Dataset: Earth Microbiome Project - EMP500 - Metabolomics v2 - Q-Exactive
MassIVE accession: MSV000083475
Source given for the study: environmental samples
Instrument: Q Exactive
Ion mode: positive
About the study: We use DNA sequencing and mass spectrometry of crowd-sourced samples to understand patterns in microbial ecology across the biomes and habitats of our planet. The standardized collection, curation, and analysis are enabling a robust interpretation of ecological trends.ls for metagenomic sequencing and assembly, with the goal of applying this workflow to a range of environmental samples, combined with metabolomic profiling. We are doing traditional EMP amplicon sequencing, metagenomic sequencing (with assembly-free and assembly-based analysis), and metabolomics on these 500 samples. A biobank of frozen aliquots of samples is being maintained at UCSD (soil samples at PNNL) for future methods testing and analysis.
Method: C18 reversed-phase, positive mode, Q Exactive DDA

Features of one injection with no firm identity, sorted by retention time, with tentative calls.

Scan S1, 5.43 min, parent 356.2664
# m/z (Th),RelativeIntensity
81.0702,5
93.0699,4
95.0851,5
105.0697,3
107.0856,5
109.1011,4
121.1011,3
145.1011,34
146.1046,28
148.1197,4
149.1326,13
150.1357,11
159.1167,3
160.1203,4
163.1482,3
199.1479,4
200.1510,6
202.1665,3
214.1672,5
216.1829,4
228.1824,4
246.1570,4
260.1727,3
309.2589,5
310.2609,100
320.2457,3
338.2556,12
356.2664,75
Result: Precursor loses H2O to 338.2556, CH2O2 to 310.2609. Composition C24H35O2+; not identified further. What was isolated is the M+1 isotope of that ion.

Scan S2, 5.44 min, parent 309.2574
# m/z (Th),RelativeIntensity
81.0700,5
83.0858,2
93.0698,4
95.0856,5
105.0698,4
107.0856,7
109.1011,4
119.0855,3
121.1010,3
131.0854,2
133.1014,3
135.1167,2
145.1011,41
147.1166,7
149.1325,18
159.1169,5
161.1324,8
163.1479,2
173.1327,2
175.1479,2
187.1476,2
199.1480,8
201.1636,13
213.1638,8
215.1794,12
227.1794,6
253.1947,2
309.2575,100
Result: Tentative composition C23H33+. The call may need more than this one scan.

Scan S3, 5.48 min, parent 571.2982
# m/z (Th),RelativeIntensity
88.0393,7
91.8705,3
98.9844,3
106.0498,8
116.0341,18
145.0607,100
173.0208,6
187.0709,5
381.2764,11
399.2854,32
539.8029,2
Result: Tentative composition C24H48N2O11P+.

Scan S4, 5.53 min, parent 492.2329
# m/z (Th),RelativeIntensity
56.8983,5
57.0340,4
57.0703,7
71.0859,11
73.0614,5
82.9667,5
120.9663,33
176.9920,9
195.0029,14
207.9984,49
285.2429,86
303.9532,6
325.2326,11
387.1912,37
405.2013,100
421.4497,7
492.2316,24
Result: A weak lead: LPS 14:0, C20H40NO9P, [M+Na]+.

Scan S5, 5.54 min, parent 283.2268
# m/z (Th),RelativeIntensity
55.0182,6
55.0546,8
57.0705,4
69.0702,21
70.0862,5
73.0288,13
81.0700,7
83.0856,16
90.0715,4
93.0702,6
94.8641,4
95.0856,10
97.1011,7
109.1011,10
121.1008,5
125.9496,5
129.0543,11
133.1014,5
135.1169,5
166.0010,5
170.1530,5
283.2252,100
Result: A weak lead: MG 14:1, C17H32O4, [M+H-H2O]+.

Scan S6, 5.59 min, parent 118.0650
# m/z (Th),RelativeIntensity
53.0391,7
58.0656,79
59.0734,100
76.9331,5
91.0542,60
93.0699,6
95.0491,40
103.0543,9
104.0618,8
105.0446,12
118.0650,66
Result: Precursor loses HCN to 91.0542. Composition C8H8N+; not identified further.

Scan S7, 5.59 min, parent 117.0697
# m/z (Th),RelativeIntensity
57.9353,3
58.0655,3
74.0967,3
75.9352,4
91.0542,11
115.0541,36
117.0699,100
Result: Composition C9H9+; not identified further.

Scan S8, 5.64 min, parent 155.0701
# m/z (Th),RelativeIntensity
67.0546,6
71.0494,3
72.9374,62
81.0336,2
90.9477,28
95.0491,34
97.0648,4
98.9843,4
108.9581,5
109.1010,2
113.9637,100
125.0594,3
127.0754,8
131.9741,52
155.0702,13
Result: Precursor loses C2H4O2 to 95.0491. Composition C8H11O3+; not identified further. Much of the strong signal is not assigned to this ion.

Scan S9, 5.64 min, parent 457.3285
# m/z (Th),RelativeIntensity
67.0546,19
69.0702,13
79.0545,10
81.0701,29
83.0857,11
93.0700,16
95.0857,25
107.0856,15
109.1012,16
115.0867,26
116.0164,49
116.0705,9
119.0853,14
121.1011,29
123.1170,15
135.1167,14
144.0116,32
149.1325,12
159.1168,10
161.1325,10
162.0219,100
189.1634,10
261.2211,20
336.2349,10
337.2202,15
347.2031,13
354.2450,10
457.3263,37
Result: Fragments with one fitting formula: 121.1011 C9H13+, 115.0867 C5H11N2O+, 109.1012 C8H13+, 107.0856 C8H11+, 95.0857 C7H11+, 93.0700 C7H9+, 81.0701 C6H9+, 67.0546 C5H7+. No formula scored well. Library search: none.

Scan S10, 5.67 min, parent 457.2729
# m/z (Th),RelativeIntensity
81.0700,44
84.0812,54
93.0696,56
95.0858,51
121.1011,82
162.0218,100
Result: Tentative composition C23H41N2O5S+.
Possible structures for C23H37NO5S [M+NH4]+ (probability): LTE4, CCCCCC=CCC=CC=CC=CC(SCC(N)C(=O)O)C(O)CCCC(=O)O: 29%; none of these: 71%

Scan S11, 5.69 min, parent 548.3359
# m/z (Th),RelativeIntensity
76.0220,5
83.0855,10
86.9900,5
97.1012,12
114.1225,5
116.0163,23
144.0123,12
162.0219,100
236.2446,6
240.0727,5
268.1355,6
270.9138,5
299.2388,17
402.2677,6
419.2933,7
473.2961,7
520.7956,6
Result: Fragments with one fitting formula: 97.1012 C7H13+, 83.0855 C6H11+. No formula scored well. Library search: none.

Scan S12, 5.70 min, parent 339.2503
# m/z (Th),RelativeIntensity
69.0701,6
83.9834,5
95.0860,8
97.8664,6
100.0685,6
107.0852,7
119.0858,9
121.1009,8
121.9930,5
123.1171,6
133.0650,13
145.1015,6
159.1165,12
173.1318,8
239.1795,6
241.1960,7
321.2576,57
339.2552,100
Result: Fragments with one fitting formula: 123.1171 C9H15+, 121.1009 C9H13+, 119.0858 C9H11+, 107.0852 C8H11+, 95.0860 C7H11+, 69.0701 C5H9+. No formula scored well. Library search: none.

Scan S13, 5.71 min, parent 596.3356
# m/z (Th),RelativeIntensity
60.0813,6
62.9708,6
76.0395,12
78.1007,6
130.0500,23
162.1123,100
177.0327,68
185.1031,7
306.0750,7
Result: Tentative composition C30H50N3O7S+. This scan alone may not settle the call.

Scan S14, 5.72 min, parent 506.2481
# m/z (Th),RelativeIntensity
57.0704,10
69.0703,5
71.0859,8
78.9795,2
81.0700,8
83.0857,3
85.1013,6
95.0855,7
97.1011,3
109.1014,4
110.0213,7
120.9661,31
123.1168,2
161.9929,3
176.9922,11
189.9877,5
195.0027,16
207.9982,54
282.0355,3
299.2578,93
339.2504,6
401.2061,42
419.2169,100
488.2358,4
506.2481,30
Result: A weak lead: LPS 15:0, C21H42NO9P, [M+Na]+.

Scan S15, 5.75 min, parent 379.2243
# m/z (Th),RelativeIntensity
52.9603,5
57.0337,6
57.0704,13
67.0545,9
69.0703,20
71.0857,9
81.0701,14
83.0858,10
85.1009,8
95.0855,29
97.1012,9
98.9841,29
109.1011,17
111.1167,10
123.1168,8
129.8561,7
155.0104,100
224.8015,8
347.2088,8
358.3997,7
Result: Tentative composition C20H36KO4+. Another ion of the same compound would help confirm this.

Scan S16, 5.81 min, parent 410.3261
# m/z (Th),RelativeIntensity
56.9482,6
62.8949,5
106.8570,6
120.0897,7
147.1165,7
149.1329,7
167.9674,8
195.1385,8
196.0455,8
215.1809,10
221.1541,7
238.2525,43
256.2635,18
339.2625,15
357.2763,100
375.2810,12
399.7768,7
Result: Composition C24H44NO4+; not identified further. This scan alone may not settle the call.

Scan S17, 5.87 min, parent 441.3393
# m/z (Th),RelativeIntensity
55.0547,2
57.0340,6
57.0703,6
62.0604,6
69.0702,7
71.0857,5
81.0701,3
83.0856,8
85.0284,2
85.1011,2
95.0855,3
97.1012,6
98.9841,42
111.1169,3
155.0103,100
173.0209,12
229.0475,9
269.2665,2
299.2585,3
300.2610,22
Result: Fragments with one fitting formula: 97.1012 C7H13+, 83.0856 C6H11+, 69.0702 C5H9+, 62.0604 C2H8NO+, 57.0703 C4H9+, 57.0340 C3H5O+. No formula scored well. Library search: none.

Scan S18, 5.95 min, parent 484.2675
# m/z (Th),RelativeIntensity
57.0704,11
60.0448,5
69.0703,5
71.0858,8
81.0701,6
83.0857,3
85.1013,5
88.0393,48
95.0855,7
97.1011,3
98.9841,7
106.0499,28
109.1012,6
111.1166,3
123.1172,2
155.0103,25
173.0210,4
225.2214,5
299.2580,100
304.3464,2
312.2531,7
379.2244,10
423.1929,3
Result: A weak lead: LPS 15:0, C21H42NO9P, [M+H]+.

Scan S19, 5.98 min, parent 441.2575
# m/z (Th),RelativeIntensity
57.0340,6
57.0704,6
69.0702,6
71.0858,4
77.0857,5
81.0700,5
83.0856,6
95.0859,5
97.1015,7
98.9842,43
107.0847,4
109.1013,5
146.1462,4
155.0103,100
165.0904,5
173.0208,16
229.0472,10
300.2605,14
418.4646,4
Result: Fragments with one fitting formula: 109.1013 C8H13+, 97.1015 C7H13+, 95.0859 C7H11+, 83.0856 C6H11+, 69.0702 C5H9+, 57.0704 C4H9+, 57.0340 C3H5O+. No formula scored well. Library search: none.
